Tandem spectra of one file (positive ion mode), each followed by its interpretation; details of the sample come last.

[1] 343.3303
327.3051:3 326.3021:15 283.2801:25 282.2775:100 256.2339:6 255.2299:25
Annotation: C20H43N2O2+; most likely C20H42N2O2 as [M+H]+. No structure assigned. Confidence 0.99. tR 454 s.
Fragment ions: m/z 255.2299 C16H31O2+ (C4H12N2 lost) | m/z 282.2775 C18H36NO+ (C2H7NO lost) | m/z 326.3021 C20H40NO2+ (NH3 lost)
Structure candidates for C20H42N2O2 [M+H]+, most likely first: N-[2-(2-hydroxyethylamino)ethyl]hexadecanamide, CCCCCCCCCCCCCCCC(=O)NCCNCCO, p=0.30 | CCCCCCCCCCCCCCCC(=O)N(CCN)CCO (in silico), p=0.09 | none of these, p=0.61

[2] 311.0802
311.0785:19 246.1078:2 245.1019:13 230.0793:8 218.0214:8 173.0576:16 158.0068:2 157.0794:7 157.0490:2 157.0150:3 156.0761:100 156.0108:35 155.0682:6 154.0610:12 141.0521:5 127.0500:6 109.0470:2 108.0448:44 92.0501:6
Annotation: Likely Sulfadimethoxine, COc1cc(NS(=O)(=O)c2ccc(N)cc2)nc(OC)n1 (C12H14N4O4S, [M+H]+). Likely class: Benzene and substituted derivatives. Confidence 0.78. tR 281 s.
Fragment ions: m/z 92.0501 C6H6N+ (piece *c1ccc(N)cc1) | m/z 108.0448 C6H6NO+ | m/z 127.0500 C5H7N2O2+ | m/z 154.0610 C6H8N3O2+ (piece *Nc1cc(OC)nc(OC)n1) | m/z 156.0108 C6H6NO2S+ (piece *S(=O)(=O)c1ccc(N)cc1) | m/z 156.0761 C6H10N3O2+ (piece *Nc1cc(OC)nc(OC)n1) | m/z 245.1019 C12H13N4O2+ (H2O2S lost) | m/z 311.0785 C12H15N4O4S+ precursor
Structure candidates for C12H14N4O4S [M+H]+, most likely first: Sulfadimethoxine, COc1cc(NS(=O)(=O)c2ccc(N)cc2)nc(OC)n1, p=0.78 | sulphamoprine, COc1cc(OC)nc(NS(=O)(=O)c2ccc(N)cc2)n1, p=0.09 | Sulfadoxine, COc1ncnc(NS(=O)(=O)c2ccc(N)cc2)c1OC, p=0.05 | none of these, p=0.08

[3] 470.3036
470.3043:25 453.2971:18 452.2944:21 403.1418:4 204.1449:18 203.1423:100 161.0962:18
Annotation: Likely CC(C)(C)c1ccc(C(=O)CCCN2CCC(C(O)(c3ccccc3)c3ccccc3)CC2)cc1 (C32H39NO2, [M+H]+). Confidence 0.72. tR 421 s.
Fragment ions: m/z 161.0962 C11H13O+ (piece *C(=O)c1ccc(C(C)(C)C)cc1) | m/z 203.1423 C14H19O+ (piece *CCCC(=O)c1ccc(C(C)(C)C)cc1) | m/z 452.2944 C32H38NO+ (H2O lost) | m/z 470.3043 C32H40NO2+ precursor
Structure candidates for C32H39NO2 [M+H]+, most likely first: CC(C)(C)c1ccc(C(=O)CCCN2CCC(C(O)(c3ccccc3)c3ccccc3)CC2)cc1, p=0.72 | CC(C)Cc1ccc(C(=O)CCCN2CCC(C(O)(c3ccccc3)c3ccccc3)CC2)cc1, p=0.04 | none of these, p=0.24

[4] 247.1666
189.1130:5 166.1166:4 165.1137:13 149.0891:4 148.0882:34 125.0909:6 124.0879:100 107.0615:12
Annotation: Tentative composition C12H19N6+. Confidence 0.74. tR 853 s.
Fragment ions: m/z 107.0615 C6H7N2+ | m/z 124.0879 C6H10N3+ | m/z 148.0882 C8H10N3+ (C4H9N3 lost) | m/z 165.1137 C8H13N4+ (C4H6N2 lost) | m/z 189.1130 C10H13N4+ (C2H6N2 lost)

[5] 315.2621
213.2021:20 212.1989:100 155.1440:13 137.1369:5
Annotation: [M+H]+ of C17H34N2O3; best candidate, uncertain: 2-[3-(decanoylamino)propyl-dimethylazaniumyl]acetate, CCCCCCCCCC(=O)NCCC[N+](C)(C)CC(=O)[O-]. Confidence 0.54. tR 324 s.
Fragment ions: m/z 155.1440 C10H19O+ | m/z 212.1989 C13H26NO+
Structure candidates for C17H34N2O3 [M+H]+, most likely first: 2-[3-(decanoylamino)propyl-dimethylazaniumyl]acetate, CCCCCCCCCC(=O)NCCC[N+](C)(C)CC(=O)[O-], p=0.54 | none of these, p=0.46

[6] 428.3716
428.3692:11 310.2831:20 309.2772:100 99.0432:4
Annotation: [M]+ of C25H50NO4; a weak lead is CCCCCCCCC=CCCCCCCCC(=O)OCC[N+](C)(CCO)CCO or something close to it. Confidence 0.59. tR 499 s.
Fragment ions: m/z 99.0432 C5H7O2+ | m/z 309.2772 C20H37O2+ | m/z 428.3692 C25H50NO4+ precursor
Structure candidates for C25H50NO4 [M]+, most likely first: CCCCCCCCC=CCCCCCCCC(=O)OCC[N+](C)(CCO)CCO, p=0.59 | none of these, p=0.41

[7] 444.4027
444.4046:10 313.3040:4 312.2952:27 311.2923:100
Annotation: Tentative composition C26H54NO4+. Confidence 0.68. tR 564 s.
Fragment ions: m/z 311.2923 C20H39O2+ | m/z 444.4046 C26H54NO4+ precursor
Structure candidates for C26H54NO4 [M]+, most likely first: CCCCCCCCCCCCCCCCCC(=O)OCC[N+](C)(C)CCOCCO (in silico), p=0.11 | none of these, p=0.89

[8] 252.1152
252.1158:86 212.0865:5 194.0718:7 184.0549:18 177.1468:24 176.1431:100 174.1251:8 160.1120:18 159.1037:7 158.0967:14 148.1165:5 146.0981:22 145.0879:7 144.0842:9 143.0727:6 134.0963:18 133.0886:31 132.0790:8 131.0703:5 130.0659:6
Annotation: Tentative formulas, best first: C14H19ClNO+, score 0.27; C12H18N3OS+, score 0.16. tR 851 s.

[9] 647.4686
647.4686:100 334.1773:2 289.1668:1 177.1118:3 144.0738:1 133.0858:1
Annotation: Tentative composition C33H68NaO10+. This scan alone may not settle the call. Confidence 0.72. tR 595 s.
Fragment ions: m/z 133.0858 C6H13O3+ | m/z 177.1118 C8H17O4+ | m/z 289.1668 C14H25O6+ | m/z 647.4686 C33H68NaO10+ precursor
Structure candidates for C33H68O10 [M+Na]+, most likely first: CCCCCCCCCCCCCCCOCCOCCOCCOCCOCCOCCOCCOCCOCCO, p=0.15 | CCCCCCCCCCCCOCC(C)OCC(C)OCC(C)OCCOCCOCCOCCOCCOCCO, p=0.06 | CCCCCCCCCCCCCOCCOCCOCCOCCOCCOCCOCCOCCOCCOCC, p=0.05 | none of these, p=0.74

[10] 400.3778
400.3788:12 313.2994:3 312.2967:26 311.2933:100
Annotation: [M]+ of C24H50NO3; a weak lead is 2-hydroxyethyl-dimethyl-(2-octadecanoyloxyethyl)azanium, CCCCCCCCCCCCCCCCCC(=O)OCC[N+](C)(C)CCO or something close to it. Confidence 0.59. tR 547 s.
Fragment ions: m/z 311.2933 C20H39O2+ (C4H11NO lost) | m/z 400.3788 C24H50NO3+ precursor
Structure candidates for C24H50NO3 [M]+, most likely first: 2-hydroxyethyl-dimethyl-(2-octadecanoyloxyethyl)azanium, CCCCCCCCCCCCCCCCCC(=O)OCC[N+](C)(C)CCO, p=0.59 | none of these, p=0.41

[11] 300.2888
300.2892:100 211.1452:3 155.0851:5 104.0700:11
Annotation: Tentative composition C18H38NO2+. Confidence 0.68. tR 437 s.
Fragment ions: m/z 104.0700 C4H10NO2+ | m/z 300.2892 C18H38NO2+ precursor
Structure candidates for C18H38NO2 [M+H]+, most likely first: carboxymethyl-dimethyl-tetradecylazanium, CCCCCCCCCCCCCC[N+](C)(C)CC(=O)O, p=0.10 | none of these, p=0.90

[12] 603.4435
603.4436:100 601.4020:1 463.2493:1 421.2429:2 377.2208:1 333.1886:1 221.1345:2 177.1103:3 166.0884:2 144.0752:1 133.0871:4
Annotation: C31H64NaO9+; most likely C31H64O9 as [M+Na]+. No structure assigned. Confidence 0.76. tR 596 s.
Fragment ions: m/z 221.1345 C17H17+ | m/z 333.1886 C14H30NaO7+ | m/z 421.2429 C18H38NaO9+ | m/z 603.4436 C31H64NaO9+ precursor
Structure candidates for C31H64O9 [M+Na]+, most likely first: CCCCCCCCCCCCCCCOCCOCCOCCOCCOCCOCCOCCOCCO, p=0.28 | CCCCCCCCCCCCCOCCOCCOCCOCCOCCOCCOCCOCCOCC, p=0.16 | CCCCCCCCCCCCOCC(C)OCC(C)OCC(C)OCCOCCOCCOCCOCCO, p=0.04 | none of these, p=0.52

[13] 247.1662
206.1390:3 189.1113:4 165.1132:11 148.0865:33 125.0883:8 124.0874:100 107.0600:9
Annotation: Tentative composition C12H19N6+. Confidence 0.74. tR 856 s.
Fragment ions: m/z 107.0600 C6H7N2+ | m/z 124.0874 C6H10N3+ | m/z 148.0865 C8H10N3+ (C4H9N3 lost) | m/z 165.1132 C8H13N4+ (C4H6N2 lost) | m/z 189.1113 C10H13N4+ (C2H6N2 lost)

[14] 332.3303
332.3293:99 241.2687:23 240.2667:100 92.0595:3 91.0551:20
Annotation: [M]+ of C23H42N; a weak lead is dodecyl-[(4-ethylphenyl)methyl]-dimethylazanium, CCCCCCCCCCCC[N+](C)(C)Cc1ccc(CC)cc1 or something close to it. This scan alone may not settle the call. Confidence 0.54. tR 502 s.
Fragment ions: m/z 91.0551 C7H7+ | m/z 240.2667 C16H34N+ (C7H8 lost) | m/z 332.3293 C23H42N+ precursor
Structure candidates for C23H42N [M]+, most likely first: dodecyl-[(4-ethylphenyl)methyl]-dimethylazanium, CCCCCCCCCCCC[N+](C)(C)Cc1ccc(CC)cc1, p=0.54 | none of these, p=0.46

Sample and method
Organism listed for the study: Homo sapiens
MS platform: maXis
Run details: health: no asthma; material: child mattress dust
Data set: Mattress Dust
Tags: asthma
